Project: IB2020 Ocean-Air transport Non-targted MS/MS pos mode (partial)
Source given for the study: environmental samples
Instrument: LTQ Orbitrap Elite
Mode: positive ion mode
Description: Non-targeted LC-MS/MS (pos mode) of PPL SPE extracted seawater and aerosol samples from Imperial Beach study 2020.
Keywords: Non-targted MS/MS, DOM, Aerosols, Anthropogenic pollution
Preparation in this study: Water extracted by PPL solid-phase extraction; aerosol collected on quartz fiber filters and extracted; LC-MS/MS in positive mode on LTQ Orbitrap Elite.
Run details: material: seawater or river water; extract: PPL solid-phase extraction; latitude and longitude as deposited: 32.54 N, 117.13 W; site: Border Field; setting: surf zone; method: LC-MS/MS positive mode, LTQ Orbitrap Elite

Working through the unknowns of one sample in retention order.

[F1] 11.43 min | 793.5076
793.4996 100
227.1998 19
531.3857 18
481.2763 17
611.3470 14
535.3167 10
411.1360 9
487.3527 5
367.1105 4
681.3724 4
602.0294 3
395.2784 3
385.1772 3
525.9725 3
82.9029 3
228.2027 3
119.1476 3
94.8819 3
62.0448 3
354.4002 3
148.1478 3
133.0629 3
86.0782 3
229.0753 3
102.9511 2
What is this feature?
Ion formula probably C42H74NaO12+. A better scan would help confirm this.

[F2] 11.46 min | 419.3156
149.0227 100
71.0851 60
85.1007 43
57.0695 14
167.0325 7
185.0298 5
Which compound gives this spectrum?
Tentative formulas, best first: C26H43O4+ (score 0.84, explains 67%). If right, neutral C26H42O4, [M+H]+. Under C26H43O4+: main product ions: 167.0325 C8H7O4+, 149.0227 C8H5O3+, 85.1007 C6H13+, 71.0851 C5H11+, 57.0695 C4H9+. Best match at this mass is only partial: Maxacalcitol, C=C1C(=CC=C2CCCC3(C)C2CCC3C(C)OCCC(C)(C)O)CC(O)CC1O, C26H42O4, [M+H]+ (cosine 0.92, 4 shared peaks).

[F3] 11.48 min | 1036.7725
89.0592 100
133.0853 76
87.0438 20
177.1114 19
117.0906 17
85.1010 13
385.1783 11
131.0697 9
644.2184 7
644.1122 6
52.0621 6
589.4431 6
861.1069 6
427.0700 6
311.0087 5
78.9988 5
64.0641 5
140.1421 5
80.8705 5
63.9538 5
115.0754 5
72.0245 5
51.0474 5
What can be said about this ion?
Likely formula C52H106O18 ([M+NH4]+, ion C52H110NO18+). (p = 0.80).
Candidates for C52H106O18 [M+NH4]+, with the chance of each: 0.48 CCCCCCCCCCCCCCCCCCOCCOCCOCCOCCOCCOCCOCCOCCOCCOCCOCCOCCOCCOCCOCCOCCOCCO | 0.52 not listed
Peak assignments: 85.1010: C6H13+ | 87.0438: C4H7O2+ | 89.0592: C4H9O2+ | 115.0754: C6H11O2+ | 117.0906: C6H13O2+ | 131.0697: C6H11O3+ | 133.0853: C6H13O3+ | 177.1114: C8H17O4+ | 311.0087: C5H11O15+ | 385.1783: C26H25O3+
